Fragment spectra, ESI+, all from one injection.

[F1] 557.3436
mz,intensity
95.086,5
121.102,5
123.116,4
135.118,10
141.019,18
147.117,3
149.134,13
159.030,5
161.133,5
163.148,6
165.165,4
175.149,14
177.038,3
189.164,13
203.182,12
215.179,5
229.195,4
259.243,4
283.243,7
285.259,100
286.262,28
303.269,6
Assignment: Ion C28H49N2O9+, likely [M+NH4]+ of C28H45NO9; structure open. Likely class: Steroids and steroid derivatives. Confidence 0.76. RT 306 s.
Chance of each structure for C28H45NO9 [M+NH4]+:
- CC(OC1OC(C(=O)O)C(O)C(O)C1O)C1CCC2C3CCC4CC(OC(N)=O)CCC4(C)C3CCC12C (in silico): 7%
- CC(OC(N)=O)C1CCC2C3CCC4CC(OC5OC(C(=O)O)C(O)C(O)C5O)CCC4(C)C3CCC12C (in silico): 3%
- something else: 90%
Peak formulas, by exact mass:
- 95.086: C7H11+
- 121.102: C9H13+
- 135.118: C10H15+
- 141.019: C6H5O4+
- 149.134: C11H17+
- 159.030: C6H7O5+
- 161.133: C12H17+
- 163.148: C12H19+
- 165.165: C12H21+
- 175.149: C13H19+
- 189.164: C14H21+
- 283.243: C21H31+
- 285.259: C21H33+
- 303.269: C21H35O+

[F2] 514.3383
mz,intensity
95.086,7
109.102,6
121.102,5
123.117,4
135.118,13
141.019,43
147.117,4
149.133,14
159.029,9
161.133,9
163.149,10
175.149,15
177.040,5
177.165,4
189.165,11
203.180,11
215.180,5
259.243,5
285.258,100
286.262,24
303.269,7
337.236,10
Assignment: [M+NH4]+ of C27H44O8; a weak lead is Pregnanediol glucuronide, CC(O)C1CCC2C3CCC4CC(OC5OC(C(=O)O)C(O)C(O)C5O)CCC4(C)C3CCC12C or something close to it. Confidence 0.57. RT 307 s.
Chance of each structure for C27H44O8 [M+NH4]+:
- Pregnanediol glucuronide, CC(O)C1CCC2C3CCC4CC(OC5OC(C(=O)O)C(O)C(O)C5O)CCC4(C)C3CCC12C: 57%
- CC(O)C1CCC2C3CCC4CC(OC5C(O)OC(C(=O)O)C(O)C5O)CCC4(C)C3CCC12C: 4%
- CC1CC2CC(OC3OC(C(=O)O)C(O)C(O)C3O)CCC2(C)C2CCC3(C)C(CCC3(C)O)C12: 3%
- CC(OC1OC(C(=O)O)C(O)C(O)C1O)C1CCC2C3CCC4CC(O)CCC4(C)C3CCC12C (in silico): 3%
- something else: 33%
Peak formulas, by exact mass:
- 95.086: C7H11+
- 109.102: C8H13+
- 121.102: C9H13+
- 123.117: C9H15+
- 135.118: C10H15+
- 141.019: C6H5O4+
- 147.117: C11H15+
- 149.133: C11H17+
- 159.029: C6H7O5+
- 161.133: C12H17+
- 163.149: C12H19+
- 175.149: C13H19+
- 177.040: C6H9O6+
- 189.165: C14H21+
- 203.180: C15H23+
- 215.180: C16H23+
- 259.243: C19H31+
- 285.258: C21H33+
- 303.269: C21H35O+

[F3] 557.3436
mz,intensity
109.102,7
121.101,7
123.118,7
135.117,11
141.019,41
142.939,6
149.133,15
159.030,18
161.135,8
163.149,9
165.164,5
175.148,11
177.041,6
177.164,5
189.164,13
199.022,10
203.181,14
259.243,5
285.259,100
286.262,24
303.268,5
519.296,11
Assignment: Ion C28H49N2O9+, likely [M+NH4]+ of C28H45NO9; structure open. Likely class: Steroids and steroid derivatives. Confidence 0.75. RT 307 s.
Chance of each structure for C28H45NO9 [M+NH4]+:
- CC(OC1OC(C(=O)O)C(O)C(O)C1O)C1CCC2C3CCC4CC(OC(N)=O)CCC4(C)C3CCC12C (in silico): 7%
- CC(OC(N)=O)C1CCC2C3CCC4CC(OC5OC(C(=O)O)C(O)C(O)C5O)CCC4(C)C3CCC12C (in silico): 3%
- something else: 90%
Peak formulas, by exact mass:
- 109.102: C8H13+
- 121.101: C9H13+
- 123.118: C9H15+
- 135.117: C10H15+
- 141.019: C6H5O4+
- 149.133: C11H17+
- 159.030: C6H7O5+
- 163.149: C12H19+
- 165.164: C12H21+
- 177.041: C6H9O6+
- 177.164: C13H21+
- 189.164: C14H21+
- 199.022: C3H7N2O8+
- 203.181: C15H23+
- 259.243: C19H31+
- 285.259: C21H33+
- 303.268: C21H35O+

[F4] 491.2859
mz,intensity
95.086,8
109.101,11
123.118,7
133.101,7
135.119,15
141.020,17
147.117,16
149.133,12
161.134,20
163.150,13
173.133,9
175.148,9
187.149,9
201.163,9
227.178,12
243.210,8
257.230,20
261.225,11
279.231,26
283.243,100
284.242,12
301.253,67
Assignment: Ion C24H43O10+, likely [M+H]+ of C24H42O10; structure open. Likely class: Fatty Acyls. This ion alone may not settle the call. Confidence 0.88. RT 314 s.
Peak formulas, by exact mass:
- 95.086: C7H11+
- 109.101: C8H13+
- 123.118: C9H15+
- 133.101: C10H13+
- 147.117: C11H15+
- 149.133: C11H17+
- 161.134: C12H17+
- 163.150: C12H19+
- 173.133: C13H17+
- 175.148: C13H19+
- 187.149: C14H19+
- 283.243: C21H31+
- 301.253: C21H33O+ (C3H10O9 lost)

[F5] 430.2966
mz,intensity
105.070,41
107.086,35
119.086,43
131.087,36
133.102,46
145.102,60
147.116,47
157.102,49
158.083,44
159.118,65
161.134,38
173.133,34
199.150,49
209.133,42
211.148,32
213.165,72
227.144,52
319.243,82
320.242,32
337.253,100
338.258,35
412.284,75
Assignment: Likely glycocholic acid, CC(CCC(=O)NCC(=O)O)C1CCC2C3C(O)CC4CC(O)CCC4(C)C3CC(O)C12C or a close isomer (C26H43NO6, [M+H-2H2O]+). Likely class: Steroids and steroid derivatives. Confidence 0.82. RT 315 s.
Chance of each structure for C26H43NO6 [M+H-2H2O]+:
- glycohyocholic acid, CC(CCC(=O)NCC(=O)O)C1CCC2C3C(O)C(O)C4CC(O)CCC4(C)C3CCC12C: 10%
- glycocholic acid, CC(CCC(=O)NCC(=O)O)C1CCC2C3C(O)CC4CC(O)CCC4(C)C3CC(O)C12C: 7%
- CC(CCC(=O)NCC(=O)O)C1CCC2C3(O)CCC4CC(O)CCC4(C)C3CC(O)C12C: 6%
- something else: 77%
Peak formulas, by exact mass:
- 105.070: C8H9+
- 107.086: C8H11+
- 119.086: C9H11+
- 131.087: C10H11+
- 133.102: C10H13+
- 145.102: C11H13+
- 157.102: C12H13+
- 158.083: C7H12NO3+
- 159.118: C12H15+
- 161.134: C12H17+
- 173.133: C13H17+
- 199.150: C15H19+
- 209.133: C16H17+
- 211.148: C16H19+
- 213.165: C16H21+
- 227.144: C16H19O+
- 319.243: C24H31+ (C2H9NO4 lost)
- 337.253: C24H33O+ (C2H7NO3 lost)

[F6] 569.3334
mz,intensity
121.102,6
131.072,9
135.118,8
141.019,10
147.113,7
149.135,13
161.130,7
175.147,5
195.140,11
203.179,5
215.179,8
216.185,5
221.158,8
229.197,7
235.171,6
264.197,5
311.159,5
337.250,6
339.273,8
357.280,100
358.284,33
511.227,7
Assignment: Likely CC(CCC(=O)O)C1CCC2C3C(O)CC4CC(OC5OC(C(=O)O)C(O)C(O)C5O)CCC4(C)C3CCC12C or a close isomer (C30H48O10, [M+H]+). Likely class: Steroids and steroid derivatives. A better scan would help confirm this. Confidence 0.80. RT 319 s.
Peak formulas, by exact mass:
- 121.102: C9H13+
- 131.072: C6H11O3+
- 135.118: C10H15+
- 141.019: C6H5O4+
- 195.140: C12H19O2+
- 229.197: C17H25+
- 235.171: C15H23O2+
- 357.280: C24H37O2+

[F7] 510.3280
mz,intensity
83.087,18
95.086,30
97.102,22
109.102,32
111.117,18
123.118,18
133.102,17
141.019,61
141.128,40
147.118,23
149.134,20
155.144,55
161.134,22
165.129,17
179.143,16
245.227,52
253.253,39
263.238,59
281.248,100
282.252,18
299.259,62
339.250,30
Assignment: Ion C24H48NO10+, likely [M+NH4]+ of C24H44O10; structure open. Confidence 0.89. RT 323 s.
Peak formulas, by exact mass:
- 83.087: C6H11+
- 95.086: C7H11+
- 97.102: C7H13+
- 109.102: C8H13+
- 111.117: C8H15+
- 123.118: C9H15+
- 133.102: C10H13+
- 141.019: C6H5O4+
- 141.128: C9H17O+
- 147.118: C11H15+
- 149.134: C11H17+
- 155.144: C10H19O+
- 161.134: C12H17+
- 165.129: C11H17O+
- 179.143: C12H19O+
- 245.227: C18H29+
- 253.253: C17H33O+
- 263.238: C18H31O+
- 281.248: C18H33O2+
- 299.259: C18H35O3+

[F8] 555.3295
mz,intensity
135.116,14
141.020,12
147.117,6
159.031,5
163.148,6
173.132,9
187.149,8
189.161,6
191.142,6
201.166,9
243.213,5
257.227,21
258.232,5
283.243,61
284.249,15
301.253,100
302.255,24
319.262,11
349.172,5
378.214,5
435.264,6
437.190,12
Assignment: Ion C28H47N2O9+, likely [M+NH4]+ of C28H43NO9; structure open. Confidence 0.70. RT 340 s.
Chance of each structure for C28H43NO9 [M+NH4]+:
- CC(=O)C1CCC2C3CCC4CC(OC(=O)NC5OC(C(=O)O)C(O)C(O)C5O)CCC4(C)C3CCC12C (in silico): 13%
- something else: 87%
Peak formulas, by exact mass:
- 147.117: C11H15+
- 187.149: C14H19+
- 189.161: C9H21N2O2+
- 201.166: C15H21+
- 243.213: C18H27+
- 257.227: C19H29+
- 283.243: C21H31+
- 301.253: C21H33O+
- 319.262: C16H35N2O4+
- 378.214: C17H32NO8+ (C11H15NO lost)

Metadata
Species: Homo sapiens
Acquired on: maXis
Preparation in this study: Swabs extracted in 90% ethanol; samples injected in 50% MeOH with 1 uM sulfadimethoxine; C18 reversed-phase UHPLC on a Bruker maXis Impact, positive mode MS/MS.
Material: urine
Clinical group: pregnant
Method: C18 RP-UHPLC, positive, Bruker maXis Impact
Treatment: before probiotic supplement
Data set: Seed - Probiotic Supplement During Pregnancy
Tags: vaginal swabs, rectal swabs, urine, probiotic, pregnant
